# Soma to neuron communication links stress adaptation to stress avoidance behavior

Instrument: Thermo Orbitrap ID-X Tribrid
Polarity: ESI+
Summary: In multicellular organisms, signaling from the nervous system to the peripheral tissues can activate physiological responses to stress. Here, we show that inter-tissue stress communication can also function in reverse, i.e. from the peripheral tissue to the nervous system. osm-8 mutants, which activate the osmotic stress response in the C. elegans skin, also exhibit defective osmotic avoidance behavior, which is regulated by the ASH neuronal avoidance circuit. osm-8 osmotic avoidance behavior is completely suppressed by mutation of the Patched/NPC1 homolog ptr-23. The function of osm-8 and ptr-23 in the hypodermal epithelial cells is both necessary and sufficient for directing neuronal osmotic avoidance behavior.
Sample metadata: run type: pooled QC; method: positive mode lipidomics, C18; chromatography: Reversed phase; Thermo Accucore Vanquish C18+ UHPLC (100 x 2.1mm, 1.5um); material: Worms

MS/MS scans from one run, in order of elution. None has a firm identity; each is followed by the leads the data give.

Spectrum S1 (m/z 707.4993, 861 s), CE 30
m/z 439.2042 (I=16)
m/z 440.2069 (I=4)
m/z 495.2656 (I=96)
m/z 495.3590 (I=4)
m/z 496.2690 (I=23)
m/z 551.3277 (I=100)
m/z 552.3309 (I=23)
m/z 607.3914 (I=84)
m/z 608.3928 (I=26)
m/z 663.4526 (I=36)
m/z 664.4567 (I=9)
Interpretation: Tentative composition C39H73NaO7P+. This ion alone may not settle the call. Much of the strong signal is not assigned to this ion.

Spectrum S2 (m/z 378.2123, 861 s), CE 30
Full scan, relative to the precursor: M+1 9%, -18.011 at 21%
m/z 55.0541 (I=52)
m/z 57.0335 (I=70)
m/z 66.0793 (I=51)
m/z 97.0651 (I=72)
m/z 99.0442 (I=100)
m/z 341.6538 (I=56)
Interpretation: Ion C17H32NO8+, likely [M+NH4]+ of C17H28O8; structure open. This scan alone may not settle the call.
Ranked candidates for C17H28O8 [M+NH4]+: C(OCC(COCC1CO1)(COCC1CO1)COCC1CO1)C1CO1: 0.34; CCC(=O)OCC(COC(=O)CC)(COC(=O)CC)COC(=O)CC: 0.05; something else: 0.61
Assigned peaks: 99.0442: C5H7O2+; 97.0651: C6H9O+; 57.0335: C3H5O+; 55.0541: C4H7+

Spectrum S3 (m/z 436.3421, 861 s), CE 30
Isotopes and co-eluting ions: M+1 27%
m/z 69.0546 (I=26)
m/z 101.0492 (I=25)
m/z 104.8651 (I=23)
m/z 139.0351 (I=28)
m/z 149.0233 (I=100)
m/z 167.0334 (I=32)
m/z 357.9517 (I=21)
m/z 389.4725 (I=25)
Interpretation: Tentative composition C26H46NO4+.

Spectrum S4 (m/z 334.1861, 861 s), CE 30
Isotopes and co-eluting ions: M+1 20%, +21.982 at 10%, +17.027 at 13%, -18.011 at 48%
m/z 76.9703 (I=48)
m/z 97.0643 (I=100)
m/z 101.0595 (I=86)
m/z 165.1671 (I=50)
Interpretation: Composition C15H28NO7+; not identified further. This scan alone may not settle the call.
Assigned peaks: 101.0595: C5H9O2+; 97.0643: C6H9O+

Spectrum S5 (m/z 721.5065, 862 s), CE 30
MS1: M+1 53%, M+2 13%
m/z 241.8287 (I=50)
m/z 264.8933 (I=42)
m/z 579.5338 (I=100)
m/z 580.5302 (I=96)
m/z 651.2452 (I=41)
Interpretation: Tentative composition C44H70N2O4P+. This ion alone may not settle the call.

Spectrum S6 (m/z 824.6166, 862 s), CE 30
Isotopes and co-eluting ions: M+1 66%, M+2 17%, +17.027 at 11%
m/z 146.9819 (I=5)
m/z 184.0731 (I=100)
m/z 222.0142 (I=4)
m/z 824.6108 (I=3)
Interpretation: Ion C47H87NO8P+, likely [M+H]+ of C47H86NO8P; structure open. Likely class: Glycerophospholipids.
Assigned peaks: 824.6108: C47H87NO8P+ precursor; 184.0731: C5H15NO4P+

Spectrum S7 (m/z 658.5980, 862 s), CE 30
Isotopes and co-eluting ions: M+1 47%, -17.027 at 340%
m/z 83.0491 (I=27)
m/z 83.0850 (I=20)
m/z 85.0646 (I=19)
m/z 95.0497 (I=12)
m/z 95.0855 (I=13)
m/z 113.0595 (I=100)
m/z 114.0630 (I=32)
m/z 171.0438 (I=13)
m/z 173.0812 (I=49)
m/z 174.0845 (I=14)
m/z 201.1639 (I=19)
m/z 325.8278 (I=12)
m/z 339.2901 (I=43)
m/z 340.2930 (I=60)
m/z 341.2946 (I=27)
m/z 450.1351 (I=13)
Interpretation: Small ions: 113.0595 C6H9O2+, 95.0855 C7H11+, 85.0646 C5H9O+, 83.0850 C6H11+, 83.0491 C5H7O+.

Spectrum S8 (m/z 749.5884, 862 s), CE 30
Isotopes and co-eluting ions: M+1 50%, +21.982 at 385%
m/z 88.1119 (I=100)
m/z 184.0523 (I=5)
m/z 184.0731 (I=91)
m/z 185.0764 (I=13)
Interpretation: Probably PC 33:0, C41H82NO8P, as [M+H]+. What was isolated is the M+1 isotope of that ion.

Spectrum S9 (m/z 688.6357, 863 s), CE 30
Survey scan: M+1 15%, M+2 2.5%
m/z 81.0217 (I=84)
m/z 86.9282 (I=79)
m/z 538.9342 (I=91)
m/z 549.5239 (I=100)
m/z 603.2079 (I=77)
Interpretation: Reads as inorganic or metal-containing ion.

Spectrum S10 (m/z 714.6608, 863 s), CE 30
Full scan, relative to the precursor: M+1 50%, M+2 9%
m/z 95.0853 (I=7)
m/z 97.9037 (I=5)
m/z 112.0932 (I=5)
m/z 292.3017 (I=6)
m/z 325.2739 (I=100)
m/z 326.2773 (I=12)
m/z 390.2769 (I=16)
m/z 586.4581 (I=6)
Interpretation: Candidate ion formulas, none certain: C43H88NO6+ (56% of fragment height). The first would be C43H84O6 as [M+NH4]+. If C43H88NO6+: peaks explained: 325.2739 C20H37O3+, 95.0853 C7H11+.

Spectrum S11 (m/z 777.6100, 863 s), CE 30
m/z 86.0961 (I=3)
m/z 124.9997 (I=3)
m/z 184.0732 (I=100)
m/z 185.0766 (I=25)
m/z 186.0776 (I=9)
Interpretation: Tentative composition C42H86N2O8P+. This ion alone may not settle the call. The spectrum may be mixed.
Assigned peaks: 184.0732: C5H15NO4P+

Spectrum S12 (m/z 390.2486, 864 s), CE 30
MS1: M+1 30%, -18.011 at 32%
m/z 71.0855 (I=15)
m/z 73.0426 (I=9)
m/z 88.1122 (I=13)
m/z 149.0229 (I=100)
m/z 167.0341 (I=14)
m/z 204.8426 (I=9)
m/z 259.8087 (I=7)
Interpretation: Small ions: 88.1122 C5H14N+, 71.0855 C5H11+.

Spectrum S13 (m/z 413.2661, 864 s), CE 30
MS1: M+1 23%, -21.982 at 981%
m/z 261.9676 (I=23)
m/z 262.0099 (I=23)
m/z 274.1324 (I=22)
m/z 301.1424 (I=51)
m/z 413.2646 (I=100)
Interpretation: Composition C24H38NaO4+; not identified further. This scan alone may not settle the call.

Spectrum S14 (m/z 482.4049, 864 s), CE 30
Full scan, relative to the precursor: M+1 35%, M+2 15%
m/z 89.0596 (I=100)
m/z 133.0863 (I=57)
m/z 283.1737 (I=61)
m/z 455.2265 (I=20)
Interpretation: Ion C25H56NO7+, likely [M+NH4]+ of C25H52O7; structure open. Likely class: Organooxygen compounds. This scan alone may not settle the call.
Ranked candidates for C25H52O7 [M+NH4]+: CCCCCCCCCCCCCOCCOCCOCCOCCOCCOCCO: 0.30; CCCCCCCCCCCC(C)OCCOCCOCCOCCOCCOCCO (in silico): 0.04; CC(C)CCCCCCCCCCOCCOCCOCCOCCOCCOCCO: 0.03; something else: 0.63
Assigned peaks: 283.1737: C12H27O7+ (loss of C13H29N)

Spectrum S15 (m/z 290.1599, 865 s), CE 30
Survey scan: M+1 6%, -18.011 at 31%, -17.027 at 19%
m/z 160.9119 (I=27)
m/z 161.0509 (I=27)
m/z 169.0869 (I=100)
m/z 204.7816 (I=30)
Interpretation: Composition C13H24NO6+; not identified further. This scan alone may not settle the call.

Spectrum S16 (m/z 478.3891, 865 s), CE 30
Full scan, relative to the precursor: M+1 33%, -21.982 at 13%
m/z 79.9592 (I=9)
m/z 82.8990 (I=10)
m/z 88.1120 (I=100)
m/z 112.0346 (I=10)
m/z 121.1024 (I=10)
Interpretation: Tentative composition C29H52NO4+. Likely class: Steroids and steroid derivatives.
Assigned peaks: 88.1120: C5H14N+

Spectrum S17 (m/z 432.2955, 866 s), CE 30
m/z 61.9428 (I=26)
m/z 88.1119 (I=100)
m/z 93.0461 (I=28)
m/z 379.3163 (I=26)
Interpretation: Tentative composition C22H42NO7+. This scan alone may not settle the call. The spectrum may be mixed.
Assigned peaks: 88.1119: C5H14N+

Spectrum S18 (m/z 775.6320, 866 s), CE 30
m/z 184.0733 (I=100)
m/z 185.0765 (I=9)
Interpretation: Probably SM 38:1;O3, C43H88N2O7P, as [M]+. The spectrum may be mixed.
Assigned peaks: 184.0733: C5H15NO4P+

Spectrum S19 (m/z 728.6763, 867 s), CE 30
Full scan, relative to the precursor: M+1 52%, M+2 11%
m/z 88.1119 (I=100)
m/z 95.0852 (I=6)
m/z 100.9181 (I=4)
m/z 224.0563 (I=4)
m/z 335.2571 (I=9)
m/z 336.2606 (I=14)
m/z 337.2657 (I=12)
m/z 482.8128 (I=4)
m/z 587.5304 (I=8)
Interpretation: Candidate ion formulas, none certain: C44H90NO6+ (49% of fragment height). If C44H90NO6+: fragments: 335.2571 C21H35O3+, 95.0852 C7H11+.

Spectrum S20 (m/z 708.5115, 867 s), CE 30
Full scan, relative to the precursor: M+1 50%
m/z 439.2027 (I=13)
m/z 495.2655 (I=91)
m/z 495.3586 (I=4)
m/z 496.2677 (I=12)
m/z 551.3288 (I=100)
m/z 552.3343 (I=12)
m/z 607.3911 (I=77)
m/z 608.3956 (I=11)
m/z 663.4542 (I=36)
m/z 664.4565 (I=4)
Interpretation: Precursor loses C2H7N to 663.4542. Candidate ion formulas, none certain: C44H71NO4P+ (75% of fragment height).

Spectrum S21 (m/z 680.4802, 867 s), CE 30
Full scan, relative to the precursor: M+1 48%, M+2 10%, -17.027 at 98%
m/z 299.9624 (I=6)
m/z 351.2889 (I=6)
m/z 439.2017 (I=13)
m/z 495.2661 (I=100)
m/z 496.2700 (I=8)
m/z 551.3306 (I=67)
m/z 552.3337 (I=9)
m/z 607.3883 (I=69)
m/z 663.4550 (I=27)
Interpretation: Tentatively Tris(2,4-di-tert-butylphenyl)phosphate, CC(C)(C)c1ccc(OP(=O)(Oc2ccc(C(C)(C)C)cc2C(C)(C)C)Oc2ccc(C(C)(C)C)cc2C(C)(C)C)c(C(C)(C)C)c1 (C42H63O4P, [M+NH4]+). Likely class: Organic phosphoric acids and derivatives.
Ranked candidates for C42H63O4P [M+NH4]+: Tris(2,4-di-tert-butylphenyl)phosphate, CC(C)(C)c1ccc(OP(=O)(Oc2ccc(C(C)(C)C)cc2C(C)(C)C)Oc2ccc(C(C)(C)C)cc2C(C)(C)C)c(C(C)(C)C)c1: 0.70; tris(3,5-ditert-butylphenyl) phosphate, CC(C)(C)c1cc(OP(=O)(Oc2cc(C(C)(C)C)cc(C(C)(C)C)c2)Oc2cc(C(C)(C)C)cc(C(C)(C)C)c2)cc(C(C)(C)C)c1: 0.04; something else: 0.26
Assigned peaks: 607.3883: C38H56O4P+ (loss of C4H11N); 495.2661: C30H40O4P+ (loss of C12H27N); 439.2017: C26H32O4P+

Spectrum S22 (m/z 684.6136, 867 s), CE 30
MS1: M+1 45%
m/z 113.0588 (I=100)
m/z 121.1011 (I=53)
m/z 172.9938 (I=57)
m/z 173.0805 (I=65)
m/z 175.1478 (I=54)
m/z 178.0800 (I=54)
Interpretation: Tentative composition C41H82NO6+.
Assigned peaks: 175.1478: C13H19+; 173.0805: C8H13O4+; 121.1011: C9H13+; 113.0588: C6H9O2+

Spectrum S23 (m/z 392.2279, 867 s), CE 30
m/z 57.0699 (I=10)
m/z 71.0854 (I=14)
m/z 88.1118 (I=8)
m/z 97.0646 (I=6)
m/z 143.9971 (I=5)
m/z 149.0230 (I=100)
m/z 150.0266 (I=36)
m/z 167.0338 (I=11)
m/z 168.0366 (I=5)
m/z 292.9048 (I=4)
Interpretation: Tentative composition C18H34NO8+. The call may need more than this one scan. The spectrum may be mixed.
Assigned peaks: 167.0338: C8H7O4+; 149.0230: C8H5O3+; 97.0646: C6H9O+; 71.0854: C5H11+; 57.0699: C4H9+

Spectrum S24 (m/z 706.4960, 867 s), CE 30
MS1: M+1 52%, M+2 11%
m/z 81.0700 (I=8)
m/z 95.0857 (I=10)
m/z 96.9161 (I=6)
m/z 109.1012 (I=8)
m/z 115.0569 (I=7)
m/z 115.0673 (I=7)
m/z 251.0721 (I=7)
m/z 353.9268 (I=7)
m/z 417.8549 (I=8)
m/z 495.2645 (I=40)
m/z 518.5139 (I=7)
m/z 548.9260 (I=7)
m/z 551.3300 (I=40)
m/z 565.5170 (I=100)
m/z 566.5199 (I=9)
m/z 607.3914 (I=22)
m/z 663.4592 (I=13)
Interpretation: Small ions: 109.1012 C8H13+, 95.0857 C7H11+, 81.0700 C6H9+.

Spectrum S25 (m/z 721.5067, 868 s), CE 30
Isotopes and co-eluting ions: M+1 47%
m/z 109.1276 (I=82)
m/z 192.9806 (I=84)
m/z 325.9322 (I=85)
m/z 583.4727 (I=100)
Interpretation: Tentative composition C44H70N2O4P+. This ion alone may not settle the call.
